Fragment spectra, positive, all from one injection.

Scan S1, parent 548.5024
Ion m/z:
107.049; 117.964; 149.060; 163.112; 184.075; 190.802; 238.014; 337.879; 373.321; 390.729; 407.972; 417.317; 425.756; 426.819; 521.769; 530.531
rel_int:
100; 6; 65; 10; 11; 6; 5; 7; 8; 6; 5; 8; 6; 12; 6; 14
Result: Likely Irganox 1076, CCCCCCCCCCCCCCCCCCOC(=O)CCc1cc(C(C)(C)C)c(O)c(C(C)(C)C)c1 or a close isomer (C35H62O3, [M+NH4]+). Class: Fatty Acyls. A better scan would help confirm this. It comes off at 1410 s.
Structure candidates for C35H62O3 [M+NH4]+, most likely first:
Irganox 1076, CCCCCCCCCCCCCCCCCCOC(=O)CCc1cc(C(C)(C)C)c(O)c(C(C)(C)C)c1, p=0.78
not listed, p=0.22
Peak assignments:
m/z 107.049 C7H7O+
m/z 149.060 C9H9O2+
m/z 163.112 C11H15O+

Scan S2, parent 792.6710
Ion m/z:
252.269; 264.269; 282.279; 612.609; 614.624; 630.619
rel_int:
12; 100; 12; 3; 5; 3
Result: Probably HexCer 42:2;O2, C48H91NO8, as [M+H-H2O]+. It comes off at 1411 s.
Peak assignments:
m/z 252.269 C17H34N+
m/z 264.269 C18H34N+
m/z 282.279 C18H36NO+
m/z 614.624 C42H80NO+

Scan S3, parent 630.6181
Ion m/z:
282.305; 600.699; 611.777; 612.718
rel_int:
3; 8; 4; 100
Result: The ion is C42H80NO2+. A better scan would help confirm this. Some main peaks are unassigned, so the spectrum may be mixed. It comes off at 1415 s.

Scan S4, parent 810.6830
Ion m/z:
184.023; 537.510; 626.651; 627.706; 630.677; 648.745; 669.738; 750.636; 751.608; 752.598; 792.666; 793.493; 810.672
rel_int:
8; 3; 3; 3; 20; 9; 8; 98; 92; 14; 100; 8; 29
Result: Best ion formula, uncertain: C48H92NO8+. A better scan would help confirm this. It comes off at 1418 s.
Peak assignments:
m/z 184.023 C7H6NO5+
m/z 750.636 C46H86O7+•
m/z 751.608 C45H83O8+ (loss of C3H9N)

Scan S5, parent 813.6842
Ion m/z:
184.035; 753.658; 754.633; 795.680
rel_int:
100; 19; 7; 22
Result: Best ion formula, uncertain: C47H94N2O6P+. A better scan would help confirm this. It comes off at 1419 s.

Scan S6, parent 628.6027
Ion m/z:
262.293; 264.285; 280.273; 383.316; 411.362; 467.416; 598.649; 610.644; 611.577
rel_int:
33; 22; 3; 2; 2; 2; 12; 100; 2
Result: The ion is C42H78NO2+. A better scan would help confirm this. Some main peaks are unassigned, so the spectrum may be mixed. It comes off at 1423 s.

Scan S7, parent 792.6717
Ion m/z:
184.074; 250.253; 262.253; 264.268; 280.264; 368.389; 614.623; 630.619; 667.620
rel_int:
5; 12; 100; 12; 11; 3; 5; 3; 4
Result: Tentatively the lipid HexCer 42:2;O2 (C48H91NO8, [M+H-H2O]+). It comes off at 1423 s.
Peak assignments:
m/z 250.253 C17H32N+
m/z 262.253 C18H32N+
m/z 264.268 C18H34N+
m/z 280.264 C18H34NO+
m/z 614.623 C42H80NO+

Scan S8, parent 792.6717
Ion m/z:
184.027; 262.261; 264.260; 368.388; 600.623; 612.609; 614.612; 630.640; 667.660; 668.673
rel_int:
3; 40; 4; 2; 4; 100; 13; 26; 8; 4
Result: Likely formula C48H91NO8 ([M+H-H2O]+, ion C48H90NO7+). It comes off at 1423 s.
Peak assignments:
m/z 612.609 C42H78NO+
m/z 667.660 C43H87O4+

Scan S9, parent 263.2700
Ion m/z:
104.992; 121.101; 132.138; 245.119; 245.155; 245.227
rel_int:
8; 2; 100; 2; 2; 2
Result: Best ion formula, uncertain: C14H35N2O2+. It comes off at 1423 s.
Peak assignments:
m/z 132.138 C7H18NO+

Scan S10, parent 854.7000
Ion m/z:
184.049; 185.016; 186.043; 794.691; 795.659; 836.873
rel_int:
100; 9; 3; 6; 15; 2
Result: Best ion formula, uncertain: C50H97NO7P+. A better scan would help confirm this. It comes off at 1441 s.

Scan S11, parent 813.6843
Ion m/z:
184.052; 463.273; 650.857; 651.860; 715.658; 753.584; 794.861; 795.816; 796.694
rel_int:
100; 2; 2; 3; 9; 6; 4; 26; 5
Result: Likely formula C47H93N2O6P ([M+H]+, ion C47H94N2O6P+). A better scan would help confirm this. It comes off at 1442 s.

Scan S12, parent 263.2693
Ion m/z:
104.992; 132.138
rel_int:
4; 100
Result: Best ion formula, uncertain: C14H35N2O2+. It comes off at 1451 s.
Peak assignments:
m/z 132.138 C7H18NO+

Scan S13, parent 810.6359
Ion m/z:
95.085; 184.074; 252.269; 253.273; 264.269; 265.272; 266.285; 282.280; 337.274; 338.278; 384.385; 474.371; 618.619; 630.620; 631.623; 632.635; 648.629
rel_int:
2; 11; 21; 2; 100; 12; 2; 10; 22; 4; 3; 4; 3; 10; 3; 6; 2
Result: Best ion formula, uncertain: C47H89NO7P+. A better scan would help confirm this. It comes off at 1452 s.
Peak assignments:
m/z 184.074 C5H15NO4P+
m/z 252.269 C17H34N+
m/z 264.269 C18H34N+
m/z 282.280 C18H36NO+
m/z 337.274 C21H37O3+
m/z 474.371 C26H53NO4P+
m/z 630.620 C42H80NO2+
m/z 632.635 C42H82NO2+

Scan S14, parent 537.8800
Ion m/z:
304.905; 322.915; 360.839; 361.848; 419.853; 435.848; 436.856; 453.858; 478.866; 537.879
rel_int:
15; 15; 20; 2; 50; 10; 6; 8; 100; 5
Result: Likely inorganic or metal-containing ion. It comes off at 1461 s.

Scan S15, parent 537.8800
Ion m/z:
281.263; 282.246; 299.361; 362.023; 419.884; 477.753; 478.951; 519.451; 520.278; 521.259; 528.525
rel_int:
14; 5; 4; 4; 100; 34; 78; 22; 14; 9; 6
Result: Likely inorganic or metal-containing ion. A better scan would help confirm this. It comes off at 1462 s.

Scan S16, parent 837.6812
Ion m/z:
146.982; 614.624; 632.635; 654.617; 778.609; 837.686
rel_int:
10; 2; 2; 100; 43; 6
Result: Probably SM 42:1;O2, C47H95N2O6P, as [M+Na]+. It comes off at 1465 s.
Peak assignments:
m/z 146.982 C2H5NaO4P+
m/z 778.609 C44H86NNaO6P+ (loss of C3H9N)
m/z 837.686 C47H95N2NaO6P+ (precursor)

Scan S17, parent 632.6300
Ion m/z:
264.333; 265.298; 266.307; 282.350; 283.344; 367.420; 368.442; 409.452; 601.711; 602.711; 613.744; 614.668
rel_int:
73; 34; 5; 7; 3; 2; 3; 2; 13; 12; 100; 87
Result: Likely inorganic or metal-containing ion. A better scan would help confirm this. It comes off at 1469 s.

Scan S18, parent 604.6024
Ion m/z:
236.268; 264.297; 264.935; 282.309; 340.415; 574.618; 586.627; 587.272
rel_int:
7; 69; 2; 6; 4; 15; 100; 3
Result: Best ion formula, uncertain: C40H78NO2+. A better scan would help confirm this. Some main peaks are unassigned, so the spectrum may be mixed. It comes off at 1473 s.

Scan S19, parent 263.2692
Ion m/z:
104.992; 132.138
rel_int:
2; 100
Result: Best ion formula, uncertain: C14H35N2O2+. It comes off at 1474 s.
Peak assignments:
m/z 132.138 C7H18NO+

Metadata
Organism: Homo sapiens
MS platform: LTQ Velos ETD
Material: blood plasma
Clinical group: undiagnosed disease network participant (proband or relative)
Method: LC-MS/MS lipidomics, positive mode
Dataset: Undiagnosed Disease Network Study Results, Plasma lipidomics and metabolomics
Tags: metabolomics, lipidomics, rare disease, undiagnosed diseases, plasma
